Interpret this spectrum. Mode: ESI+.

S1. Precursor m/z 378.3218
BIG PEAKS (above 50% of base peak): 145.122 [C8H17O2+]
MID-SIZE PEAKS (10-50%): 378.316
Identity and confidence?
Ion C20H44NO5+, likely [M+NH4]+ of C20H40O5; structure open. This scan alone may not settle the call. Retention time: 10.4 min.
Structure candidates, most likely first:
1,6,11,16,21-pentaoxacyclopentacosane, C1CCOCCCCOCCCCOCCCCOCCCCOC1 as [M+NH4]+, p=48%
4-[4-[4-[4-(4-aminobutoxy)butoxy]butoxy]butoxy]butan-1-ol, NCCCCOCCCCOCCCCOCCCCOCCCCO as [M+H]+, p=4%
not listed, p=48%

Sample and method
Source given for the study: environmental samples
MS platform: Q Exactive
Study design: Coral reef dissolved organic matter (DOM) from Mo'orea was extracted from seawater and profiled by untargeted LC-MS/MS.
Setting: coral reef, Mo'orea
Material: seawater DOM (PPL extract)
Method: Q Exactive LC-MS/MS, PPL extract
Title: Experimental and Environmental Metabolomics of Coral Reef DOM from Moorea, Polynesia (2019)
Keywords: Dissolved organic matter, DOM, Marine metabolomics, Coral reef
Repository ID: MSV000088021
